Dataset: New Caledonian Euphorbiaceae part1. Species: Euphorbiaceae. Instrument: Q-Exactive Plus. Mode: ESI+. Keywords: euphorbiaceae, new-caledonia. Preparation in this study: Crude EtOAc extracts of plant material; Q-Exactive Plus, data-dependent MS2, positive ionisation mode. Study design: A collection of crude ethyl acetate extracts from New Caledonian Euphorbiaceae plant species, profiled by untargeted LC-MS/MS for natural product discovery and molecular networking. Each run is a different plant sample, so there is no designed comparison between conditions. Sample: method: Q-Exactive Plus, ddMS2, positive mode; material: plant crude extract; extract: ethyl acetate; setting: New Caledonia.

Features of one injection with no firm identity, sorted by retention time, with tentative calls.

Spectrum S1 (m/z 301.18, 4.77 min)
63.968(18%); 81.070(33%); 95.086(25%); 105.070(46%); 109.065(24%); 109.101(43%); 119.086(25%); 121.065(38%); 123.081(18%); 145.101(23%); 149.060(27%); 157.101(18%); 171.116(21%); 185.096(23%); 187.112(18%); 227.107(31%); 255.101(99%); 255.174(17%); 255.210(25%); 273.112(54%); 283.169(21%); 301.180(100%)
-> Small ions: 157.101 C12H13+, 145.101 C11H13+, 123.081 C8H11O+, 121.065 C8H9O+, 119.086 C9H11+, 109.101 C8H13+, 109.065 C7H9O+, 105.070 C8H9+, 95.086 C7H11+, 81.070 C6H9+. Formula: undetermined. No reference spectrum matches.

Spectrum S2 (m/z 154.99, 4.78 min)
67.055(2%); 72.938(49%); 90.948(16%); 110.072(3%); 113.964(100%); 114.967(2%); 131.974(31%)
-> Likely inorganic or metal-containing ion. Estimated probability 0.80.

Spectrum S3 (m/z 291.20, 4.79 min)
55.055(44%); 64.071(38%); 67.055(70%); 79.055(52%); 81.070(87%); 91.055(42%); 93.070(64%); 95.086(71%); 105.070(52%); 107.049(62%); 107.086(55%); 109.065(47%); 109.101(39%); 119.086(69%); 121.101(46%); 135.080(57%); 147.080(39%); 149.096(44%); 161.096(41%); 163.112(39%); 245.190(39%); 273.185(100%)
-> Small ions: 91.055 C7H7+, 81.070 C6H9+, 79.055 C6H7+, 67.055 C5H7+, 55.055 C4H7+. Formula: undetermined. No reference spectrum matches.

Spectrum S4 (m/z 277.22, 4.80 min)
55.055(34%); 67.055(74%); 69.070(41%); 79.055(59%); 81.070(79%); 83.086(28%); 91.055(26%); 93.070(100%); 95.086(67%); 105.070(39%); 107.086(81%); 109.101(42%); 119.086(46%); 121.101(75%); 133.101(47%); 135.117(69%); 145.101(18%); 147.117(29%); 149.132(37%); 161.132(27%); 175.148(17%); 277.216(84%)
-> Small ions: 69.070 C5H9+, 67.055 C5H7+, 55.055 C4H7+. Formula: undetermined. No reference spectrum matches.

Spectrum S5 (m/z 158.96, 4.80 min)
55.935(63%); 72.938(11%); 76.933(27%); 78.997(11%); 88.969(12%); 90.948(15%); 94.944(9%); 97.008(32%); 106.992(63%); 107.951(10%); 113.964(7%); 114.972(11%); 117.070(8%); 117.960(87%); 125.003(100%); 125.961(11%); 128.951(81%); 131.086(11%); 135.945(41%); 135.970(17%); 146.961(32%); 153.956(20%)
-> Likely calcium adduct ion: CaC4H2NO2Na+. Estimated probability 0.69.

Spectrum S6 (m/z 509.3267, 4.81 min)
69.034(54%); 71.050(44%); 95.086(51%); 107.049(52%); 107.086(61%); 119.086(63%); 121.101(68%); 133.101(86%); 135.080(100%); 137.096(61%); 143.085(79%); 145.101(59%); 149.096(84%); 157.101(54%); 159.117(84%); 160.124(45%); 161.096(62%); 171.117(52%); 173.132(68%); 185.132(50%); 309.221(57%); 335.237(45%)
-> Small ions: 173.132 C13H17+, 171.117 C13H15+, 159.117 C12H15+, 157.101 C12H13+, 145.101 C11H13+, 143.085 C11H11+, 119.086 C9H11+, 107.086 C8H11+, 107.049 C7H7O+, 95.086 C7H11+, 71.050 C4H7O+, 69.034 C4H5O+. Formula: undetermined. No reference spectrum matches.

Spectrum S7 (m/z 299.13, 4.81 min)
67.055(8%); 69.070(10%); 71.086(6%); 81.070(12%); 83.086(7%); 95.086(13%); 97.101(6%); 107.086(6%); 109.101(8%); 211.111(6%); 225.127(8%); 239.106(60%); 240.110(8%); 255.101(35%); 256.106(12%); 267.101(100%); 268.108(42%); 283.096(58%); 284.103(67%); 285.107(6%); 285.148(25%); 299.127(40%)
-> Small ions: 109.101 C8H13+, 107.086 C8H11+, 97.101 C7H13+, 95.086 C7H11+, 83.086 C6H11+, 81.070 C6H9+, 71.086 C5H11+, 69.070 C5H9+, 67.055 C5H7+. Formula: undetermined. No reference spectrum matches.

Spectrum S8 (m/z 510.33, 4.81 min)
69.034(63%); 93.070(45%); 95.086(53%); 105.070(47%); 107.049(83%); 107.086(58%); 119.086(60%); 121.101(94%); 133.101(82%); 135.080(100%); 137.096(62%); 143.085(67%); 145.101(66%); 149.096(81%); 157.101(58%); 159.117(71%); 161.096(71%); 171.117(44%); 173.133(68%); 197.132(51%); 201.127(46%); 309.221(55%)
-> Ion formula probably C32H45O5+. What was isolated is the M+1 isotope of that ion. Estimated probability 0.72.

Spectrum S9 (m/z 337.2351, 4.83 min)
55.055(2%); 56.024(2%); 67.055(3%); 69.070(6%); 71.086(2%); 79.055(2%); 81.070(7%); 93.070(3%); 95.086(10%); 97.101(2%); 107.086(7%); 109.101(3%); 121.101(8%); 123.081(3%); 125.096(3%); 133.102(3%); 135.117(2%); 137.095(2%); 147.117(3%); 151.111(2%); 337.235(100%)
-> Small ions: 109.101 C8H13+, 107.086 C8H11+, 97.101 C7H13+, 95.086 C7H11+, 93.070 C7H9+, 81.070 C6H9+, 79.055 C6H7+, 71.086 C5H11+, 69.070 C5H9+, 67.055 C5H7+, 55.055 C4H7+. Formula: undetermined. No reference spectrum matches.

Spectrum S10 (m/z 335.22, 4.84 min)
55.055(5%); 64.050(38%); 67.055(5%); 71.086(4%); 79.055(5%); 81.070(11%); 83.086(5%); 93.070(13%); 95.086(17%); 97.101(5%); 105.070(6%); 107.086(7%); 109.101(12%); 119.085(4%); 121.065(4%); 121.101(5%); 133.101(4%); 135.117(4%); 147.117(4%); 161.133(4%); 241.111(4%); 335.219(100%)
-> Small ions: 161.133 C12H17+, 147.117 C11H15+, 119.085 C9H11+, 109.101 C8H13+, 107.086 C8H11+, 105.070 C8H9+, 97.101 C7H13+, 95.086 C7H11+, 93.070 C7H9+, 83.086 C6H11+, 81.070 C6H9+, 79.055 C6H7+, 71.086 C5H11+, 67.055 C5H7+, 55.055 C4H7+. Formula: undetermined. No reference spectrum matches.

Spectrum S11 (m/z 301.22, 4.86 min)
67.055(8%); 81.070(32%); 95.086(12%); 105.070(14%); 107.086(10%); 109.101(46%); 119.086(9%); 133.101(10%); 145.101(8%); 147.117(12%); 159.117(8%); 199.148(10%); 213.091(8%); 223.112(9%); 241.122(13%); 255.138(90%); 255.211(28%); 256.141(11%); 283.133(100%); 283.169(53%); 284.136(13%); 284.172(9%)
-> Small ions: 109.101 C8H13+, 95.086 C7H11+, 81.070 C6H9+, 67.055 C5H7+. Formula: undetermined. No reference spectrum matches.

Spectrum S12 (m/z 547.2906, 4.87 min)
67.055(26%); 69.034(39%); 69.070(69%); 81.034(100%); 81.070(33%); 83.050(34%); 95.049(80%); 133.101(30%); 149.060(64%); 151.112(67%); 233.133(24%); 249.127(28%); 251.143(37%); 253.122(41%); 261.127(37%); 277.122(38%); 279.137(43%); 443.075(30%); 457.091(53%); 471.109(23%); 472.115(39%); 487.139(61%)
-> Small ions: 95.049 C6H7O+, 83.050 C5H7O+, 81.070 C6H9+, 81.034 C5H5O+, 69.070 C5H9+, 69.034 C4H5O+, 67.055 C5H7+. Formula: undetermined. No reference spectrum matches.

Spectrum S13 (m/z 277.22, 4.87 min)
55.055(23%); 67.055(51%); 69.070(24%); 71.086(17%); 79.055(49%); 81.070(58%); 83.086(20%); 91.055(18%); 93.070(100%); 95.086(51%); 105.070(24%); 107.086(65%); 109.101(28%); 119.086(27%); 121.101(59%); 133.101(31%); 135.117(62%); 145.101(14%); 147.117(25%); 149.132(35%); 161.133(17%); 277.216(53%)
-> Small ions: 71.086 C5H11+, 69.070 C5H9+, 67.055 C5H7+, 55.055 C4H7+. Formula: undetermined. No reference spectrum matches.

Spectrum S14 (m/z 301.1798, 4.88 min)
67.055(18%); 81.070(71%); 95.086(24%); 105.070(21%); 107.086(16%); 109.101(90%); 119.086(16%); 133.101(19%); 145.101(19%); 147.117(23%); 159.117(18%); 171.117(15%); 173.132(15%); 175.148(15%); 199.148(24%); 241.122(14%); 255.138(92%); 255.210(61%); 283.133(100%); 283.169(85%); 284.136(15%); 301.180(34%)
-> Small ions: 173.132 C13H17+, 171.117 C13H15+, 159.117 C12H15+, 147.117 C11H15+, 145.101 C11H13+, 119.086 C9H11+, 109.101 C8H13+, 107.086 C8H11+, 105.070 C8H9+, 95.086 C7H11+, 81.070 C6H9+, 67.055 C5H7+. Formula: undetermined. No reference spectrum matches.

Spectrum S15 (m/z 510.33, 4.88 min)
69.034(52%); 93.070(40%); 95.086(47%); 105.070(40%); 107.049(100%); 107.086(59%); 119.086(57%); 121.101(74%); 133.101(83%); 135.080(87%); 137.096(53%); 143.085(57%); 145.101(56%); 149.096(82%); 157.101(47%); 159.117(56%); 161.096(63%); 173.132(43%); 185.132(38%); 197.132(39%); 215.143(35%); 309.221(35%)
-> Ion formula probably C32H45O5+. What was isolated is the M+1 isotope of that ion. Estimated probability 0.72.
